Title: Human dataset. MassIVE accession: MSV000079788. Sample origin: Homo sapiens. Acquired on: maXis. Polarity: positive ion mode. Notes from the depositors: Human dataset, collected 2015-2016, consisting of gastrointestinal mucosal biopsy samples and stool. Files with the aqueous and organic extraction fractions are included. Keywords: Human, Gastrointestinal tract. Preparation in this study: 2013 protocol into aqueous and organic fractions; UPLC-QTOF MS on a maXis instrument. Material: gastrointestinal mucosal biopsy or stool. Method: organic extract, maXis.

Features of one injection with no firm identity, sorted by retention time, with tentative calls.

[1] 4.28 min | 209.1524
(99.9603, 67)
(143.9674, 85)
(149.0596, 81)
(163.0726, 107)
(179.1055, 713) "C11H15O2+ loss of C2H6"
(180.1112, 133)
(193.1224, 312) "C12H17O2+ loss of CH4"
(194.1286, 817) "C12H18O2+•"
(195.1313, 164)
(209.1530, 1000) "precursor"
Interpretation: Best ion formula, uncertain: C13H21O2+.

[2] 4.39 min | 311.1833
(111.0433, 144) "C6H7O2+"
(125.0588, 52) "C7H9O2+ loss of C10H18O3"
(137.0927, 51)
(153.0541, 223) "C8H9O3+ loss of C9H18O2"
(181.1203, 98)
(191.1057, 189) "C12H15O2+ loss of C5H12O3"
(192.1090, 63)
(209.1163, 1000) "C12H17O3+ loss of C5H10O2"
(210.1213, 198)
(237.1115, 95) "C13H17O4+ loss of C4H10O"
Interpretation: Likely formula C17H26O5 ([M+H]+, ion C17H27O5+).

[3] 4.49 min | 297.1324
(97.9887, 47)
(103.0541, 56) "C8H7+ loss of C7H14O6"
(105.0690, 393) "C8H9+ loss of C7H12O6"
(107.0847, 99) "C8H11+ loss of C7H10O6"
(117.9597, 145)
(133.0645, 1000) "C9H9O+ loss of C6H12O5"
(134.0683, 187)
(135.9646, 47)
(219.1754, 63)
(237.1373, 60)
Interpretation: Best ion formula, uncertain: C15H21O6+.

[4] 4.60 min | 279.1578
(91.0537, 61) "C7H7+ loss of C9H16O4"
(104.0629, 66)
(105.0700, 70) "C8H9+ loss of C8H14O4"
(107.0852, 198) "C8H11+ loss of C8H12O4"
(115.0511, 72)
(119.0850, 1000) "C9H11+ loss of C7H12O4"
(120.0874, 119)
(133.0655, 63)
(135.0809, 165) "C9H11O+ loss of C7H12O3"
(156.8888, 60)
Interpretation: Likely formula C16H22O4 ([M+H]+, ion C16H23O4+).

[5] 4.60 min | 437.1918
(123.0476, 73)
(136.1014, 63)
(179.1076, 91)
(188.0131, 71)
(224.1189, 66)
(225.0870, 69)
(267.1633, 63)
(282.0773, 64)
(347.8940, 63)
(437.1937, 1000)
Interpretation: Best ion formula, uncertain: C24H30NaO6+. A better scan would help confirm this.

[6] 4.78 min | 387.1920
(175.0142, 1000) "C6H8O4P+"
(176.0172, 52)
(181.0257, 36)
(193.0246, 82) "C6H10O5P+ loss of C13H22O"
(227.0459, 92) "C10H12O4P+ loss of C9H20O2"
(231.0760, 82) "C10H16O4P+ loss of C9H16O2"
(275.0672, 187) "C11H16O6P+ loss of C8H16"
(331.1298, 461) "C15H24O6P+ loss of C4H8"
(332.1342, 82)
(387.1923, 40) "precursor"
Interpretation: Best ion formula, uncertain: C19H32O6P+.
Structure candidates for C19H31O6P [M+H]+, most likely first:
  CC(C)(C)c1ccc(OP2(=O)OCC(CO)(CO)CO2)c(C(C)(C)C)c1 (in silico) 0.18
  none of these 0.82

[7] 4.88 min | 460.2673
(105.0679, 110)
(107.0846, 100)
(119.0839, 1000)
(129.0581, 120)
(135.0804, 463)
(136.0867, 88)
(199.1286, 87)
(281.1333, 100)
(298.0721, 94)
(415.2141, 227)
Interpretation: Ion formula C26H38NO6+; adduct and structure open. A better scan would help confirm this. Some main peaks are unassigned, so the spectrum may be mixed.

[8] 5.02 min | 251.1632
(121.0278, 184) "C7H5O2+ loss of C8H18O"
(139.0385, 384) "C7H7O3+ loss of C8H16"
(140.0383, 108)
(177.0910, 288) "C11H13O2+ loss of C4H10O"
(178.0937, 86)
(195.1007, 1000) "C11H15O3+ loss of C4H8"
(196.1055, 206)
(220.0400, 151)
(233.1554, 130)
(251.1639, 254) "precursor"
Interpretation: Likely formula C15H22O3 ([M+H]+, ion C15H23O3+).

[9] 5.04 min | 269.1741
(107.0871, 375)
(109.0998, 412) "C8H13+ loss of C7H12O4"
(111.0810, 286) "C7H11O+ loss of C8H14O3"
(119.0884, 203)
(135.0784, 656)
(139.0753, 555) "C8H11O2+ loss of C7H14O2"
(149.1315, 608) "C11H17+ loss of C4H8O4"
(151.1471, 444) "C11H19+ loss of C4H6O4"
(167.1417, 604) "C11H19O+ loss of C4H6O3"
(195.1380, 1000) "C12H19O2+ loss of C3H6O2"
Interpretation: Likely formula C15H24O4 ([M+H]+, ion C15H25O4+).
Structure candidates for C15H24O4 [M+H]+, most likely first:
  COC(=O)CC(=O)CCC1OC1(C)CCC=C(C)C 0.06
  COC(=O)CC(=O)CCC1(C)CCC(C)(C)CC1=O 0.04
  none of these 0.90

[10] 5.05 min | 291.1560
(115.9637, 156)
(117.9399, 113)
(139.0374, 235) "C7H7O3+ loss of C8H17NaO"
(195.1005, 1000) "C11H15O3+ loss of C4H9NaO"
(196.1040, 218)
(217.1172, 162)
(229.9081, 113)
(233.1559, 142)
(251.1628, 820) "C15H23O3+ loss of HNaO"
(291.1561, 537) "precursor"
Interpretation: Best ion formula, uncertain: C15H24NaO4+.

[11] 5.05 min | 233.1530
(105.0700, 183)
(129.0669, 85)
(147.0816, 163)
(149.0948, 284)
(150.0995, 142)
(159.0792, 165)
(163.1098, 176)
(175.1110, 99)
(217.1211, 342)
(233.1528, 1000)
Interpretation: Ion formula C15H21O2+; adduct and structure open.

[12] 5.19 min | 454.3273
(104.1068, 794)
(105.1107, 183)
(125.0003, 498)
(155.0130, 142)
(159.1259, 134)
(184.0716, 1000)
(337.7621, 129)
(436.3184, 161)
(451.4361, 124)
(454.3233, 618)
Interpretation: Small ions: 104.1068 C5H14NO+.

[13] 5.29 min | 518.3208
(104.1058, 397) "C5H14NO+"
(124.9984, 107) "C2H6O4P+"
(146.9811, 292)
(184.0724, 1000) "C5H15NO4P+"
(185.0787, 125)
(311.2579, 132) "C19H35O3+"
(457.2310, 724)
(458.2333, 134)
(500.3172, 107)
(518.3224, 197) "precursor"
Interpretation: Likely formula C26H48NO7P ([M+H]+, ion C26H49NO7P+). Class: Glycerophospholipids.

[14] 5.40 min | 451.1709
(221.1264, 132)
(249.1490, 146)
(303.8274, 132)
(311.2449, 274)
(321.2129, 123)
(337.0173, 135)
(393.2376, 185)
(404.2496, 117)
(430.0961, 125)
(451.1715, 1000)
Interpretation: Best ion formula, uncertain: C24H28NaO7+. This ion alone may not settle the call. Some main peaks are unassigned, so the spectrum may be mixed.

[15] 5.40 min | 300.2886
(95.0839, 135)
(109.1002, 109) "C8H13+ loss of C10H25NO2"
(215.8893, 103)
(252.2661, 641) "C17H34N+ loss of CH4O2"
(253.2693, 94)
(264.2675, 604) "C18H34N+ loss of 2 H2O"
(265.2720, 213)
(282.2773, 1000) "C18H36NO+ loss of H2O"
(283.2827, 141)
(284.2836, 174)
Interpretation: A weak lead: SPB 18:1;O2, C18H37NO2, [M+H]+.

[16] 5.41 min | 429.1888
(105.0691, 265) "C8H9+"
(106.0748, 60)
(133.0642, 1000) "C9H9O+"
(134.0665, 129)
(165.0876, 53)
(264.0502, 38)
(279.1243, 49)
(301.9904, 39)
(313.1030, 38)
(337.8644, 40)
Interpretation: Best ion formula, uncertain: C24H29O7+. A better scan would help confirm this.

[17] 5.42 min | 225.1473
(105.0681, 101)
(109.1013, 136) "C8H13+ loss of C5H8O3"
(145.9280, 134)
(149.0930, 150)
(151.0762, 100)
(164.1160, 90)
(192.1135, 87)
(207.1382, 1000) "C13H19O2+ loss of H2O"
(208.1396, 111)
(225.1465, 107) "precursor"
Interpretation: Best ion formula, uncertain: C13H21O3+.

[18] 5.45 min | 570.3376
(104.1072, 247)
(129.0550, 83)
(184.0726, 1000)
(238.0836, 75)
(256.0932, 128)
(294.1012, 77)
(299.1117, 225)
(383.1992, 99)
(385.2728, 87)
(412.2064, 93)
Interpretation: Small ions: 129.0550 C6H9O3+, 104.1072 C5H14NO+.

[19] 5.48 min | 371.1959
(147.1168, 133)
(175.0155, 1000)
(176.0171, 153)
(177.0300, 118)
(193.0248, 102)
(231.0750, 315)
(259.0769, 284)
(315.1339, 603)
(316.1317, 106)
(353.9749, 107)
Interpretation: Best ion formula, uncertain: C21H27N2O4+.

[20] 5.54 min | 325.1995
(111.0433, 135) "C6H7O2+"
(125.0608, 172)
(153.0547, 268) "C8H9O3+ loss of C10H20O2"
(163.1105, 126) "C11H15O+ loss of C7H14O4"
(181.0458, 121)
(191.1050, 425) "C12H15O2+ loss of C6H14O3"
(193.0856, 129) "C11H13O3+ loss of C7H16O2"
(209.1162, 1000) "C12H17O3+ loss of C6H12O2"
(210.1188, 266)
(237.1114, 338) "C13H17O4+ loss of C5H12O"
Interpretation: Best ion formula, uncertain: C18H29O5+.

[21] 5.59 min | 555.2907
(98.9837, 152) "H4O4P+"
(155.0100, 1000) "C3H8O5P+"
(156.0121, 115)
(184.0717, 74)
(239.2346, 143) "C16H31O+"
(243.0295, 72) "C13H7O5+"
(313.2704, 350) "C19H37O3+"
(314.2729, 127)
(318.0679, 83)
(393.2372, 76) "C19H38O6P+ loss of C6H10O5"
Interpretation: A weak lead: LPI 16:0, C25H49O12P, [M+H-H2O]+. A better scan would help confirm this.

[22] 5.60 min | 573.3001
(98.9831, 43) "H4O4P+"
(155.0096, 150) "C3H8O5P+"
(184.0719, 111) "C9H12O4+•"
(239.2354, 63) "C16H31O+"
(261.0349, 42) "C6H14O9P+"
(313.2727, 1000) "C19H37O3+"
(314.2760, 263)
(315.2759, 38)
(317.0632, 31)
(335.0720, 38)
Interpretation: Likely the lipid LPI 16:0 (C25H49O12P, [M+H]+).

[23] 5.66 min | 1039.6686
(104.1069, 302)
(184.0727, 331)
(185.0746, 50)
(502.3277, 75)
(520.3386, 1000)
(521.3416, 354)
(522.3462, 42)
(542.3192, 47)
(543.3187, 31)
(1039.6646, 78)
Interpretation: Best ion formula, uncertain: C52H101N2O14P2+. Some main peaks are unassigned, so the spectrum may be mixed.

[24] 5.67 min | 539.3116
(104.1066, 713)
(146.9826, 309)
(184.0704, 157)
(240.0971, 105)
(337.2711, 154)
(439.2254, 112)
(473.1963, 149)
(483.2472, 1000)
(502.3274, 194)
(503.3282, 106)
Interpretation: Losses from the precursor: C4H8 to 483.2472. Small ions: 104.1066 C5H14NO+.

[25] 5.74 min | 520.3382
(104.1063, 235) "C5H14NO+"
(124.9997, 62) "C2H6O4P+"
(146.9815, 45)
(184.0730, 1000) "C5H15NO4P+"
(185.0759, 58)
(313.2720, 74) "C19H37O3+"
(337.2700, 47)
(433.2328, 36)
(502.3260, 46) "C26H49NO6P+ loss of H2O"
(520.3381, 142) "precursor"
Interpretation: Likely formula C26H50NO7P ([M+H]+, ion C26H51NO7P+). Class: Glycerophospholipids.

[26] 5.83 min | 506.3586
(98.9834, 102) "H4O4P+"
(104.1062, 399) "C5H14NO+"
(109.1003, 123) "C8H13+"
(155.0092, 139) "C3H8O5P+"
(173.0191, 234) "C3H10O6P+"
(184.0728, 1000) "C5H15NO4P+"
(263.2346, 100) "C18H31O+"
(337.2716, 970) "C21H37O3+ loss of C5H16NO3P"
(363.2875, 129) "C23H39O3+ loss of C3H14NO3P"
(506.3562, 122) "precursor"
Interpretation: Likely formula C26H52NO6P ([M+H]+, ion C26H53NO6P+). Class: Glycerophospholipids.

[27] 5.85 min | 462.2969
(98.9814, 121)
(150.1274, 109) "C10H16N+"
(155.0103, 193) "C3H8O5P+"
(290.2825, 1000) "C20H36N+ loss of C3H9O6P"
(291.2881, 368)
(292.3145, 94)
(308.2931, 888) "C20H38NO+ loss of C3H7O5P"
(309.2989, 169)
(388.2597, 129) "C20H39NO4P+ loss of C3H6O2"
(462.2987, 242) "precursor"
Interpretation: Best ion formula, uncertain: C23H45NO6P+. A better scan would help confirm this.

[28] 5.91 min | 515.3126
(104.1067, 426) "C5H14NO+"
(146.9817, 182)
(162.9466, 25)
(184.0744, 39)
(313.2733, 228) "C19H37O3+"
(415.2213, 29)
(459.2480, 1000) "C22H39N2O6S+ loss of C4H8"
(460.2513, 89)
(478.3285, 84)
(515.3145, 25) "precursor"
Interpretation: Best ion formula, uncertain: C26H47N2O6S+. This ion alone may not settle the call.

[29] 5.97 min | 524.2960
(98.9848, 56) "H4O4P+"
(125.0001, 64) "C2H6O4P+"
(155.0107, 181) "C3H8O5P+"
(173.0196, 86) "C3H10O6P+"
(184.0732, 1000) "C5H15NO4P+"
(185.0758, 83)
(265.2531, 65) "C18H33O+"
(339.2881, 812) "C21H39O3+ loss of C3H8NO6P"
(340.2922, 196)
(352.2831, 89) "C21H38NO3+ loss of C3H9O6P"
Interpretation: A weak lead: LPS 18:1, C24H46NO9P, [M+H]+.

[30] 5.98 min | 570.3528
(104.1058, 260) "C5H14NO+"
(105.0741, 86)
(146.9801, 140)
(165.0888, 84)
(184.0721, 1000) "C5H15NO4P+"
(185.0736, 118)
(258.1042, 74)
(509.2589, 230)
(510.2660, 103)
(570.3505, 236) "precursor"
Interpretation: Likely formula C30H52NO7P ([M+H]+, ion C30H53NO7P+). Class: Glycerophospholipids.

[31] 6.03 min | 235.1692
(107.0473, 67)
(123.0436, 68) "C7H7O2+ loss of C8H16"
(135.0800, 39) "C9H11O+ loss of C6H12O"
(163.0745, 71) "C10H11O2+ loss of C5H12"
(177.0903, 34)
(179.1066, 944) "C11H15O2+ loss of C4H8"
(180.1091, 188)
(191.1064, 53) "C12H15O2+ loss of C3H8"
(219.1382, 145) "C14H19O2+ loss of CH4"
(235.1690, 1000) "precursor"
Interpretation: Likely 3,5-Ditert-butyl-4-hydroxybenzaldehyde, CC(C)(C)c1cc(C=O)cc(C(C)(C)C)c1O (C15H22O2, [M+H]+).
Structure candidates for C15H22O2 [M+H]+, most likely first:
  3,5-Ditert-butyl-4-hydroxybenzaldehyde, CC(C)(C)c1cc(C=O)cc(C(C)(C)C)c1O 0.87
  3,5-Di-tert-butylsalicylaldehyde, CC(C)(C)c1cc(C=O)c(O)c(C(C)(C)C)c1 0.05
  none of these 0.08

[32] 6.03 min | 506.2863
(133.0646, 302) "C9H9O+"
(176.9935, 313) "C5H6O5P+"
(184.0715, 646) "C5H15NO4P+"
(195.0010, 547)
(219.1377, 806) "C14H19O2+"
(235.1685, 1000) "C15H23O2+"
(275.1225, 389) "C9H24O7P+"
(281.1609, 363) "C15H23NO4+•"
(313.2739, 357) "C19H37O3+ loss of C5H8NO5P"
(380.2282, 399)
Interpretation: Best ion formula, uncertain: C24H45NO8P+.

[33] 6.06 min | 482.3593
(104.1066, 966) "C5H14NO+"
(105.1091, 57)
(124.9994, 316) "C2H6O4P+"
(155.0101, 68) "C3H8O5P+"
(166.0627, 107) "C5H13NO3P+"
(184.0730, 1000) "C5H15NO4P+"
(185.0752, 77)
(313.2720, 287) "C19H37O3+ loss of C5H16NO3P"
(339.2863, 109) "C21H39O3+ loss of C3H14NO3P"
(482.3593, 801) "precursor"
Interpretation: Likely the lipid LPC O-16:0 (C24H52NO6P, [M+H]+).

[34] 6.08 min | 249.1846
(136.9283, 176)
(137.0596, 379) "C8H9O2+ loss of C8H16"
(139.0358, 123)
(142.0294, 112)
(146.0755, 113)
(149.0649, 134)
(193.1207, 1000) "C12H17O2+ loss of C4H8"
(194.1256, 230)
(231.1214, 115)
(249.1857, 260) "precursor"
Interpretation: Best ion formula, uncertain: C16H25O2+.
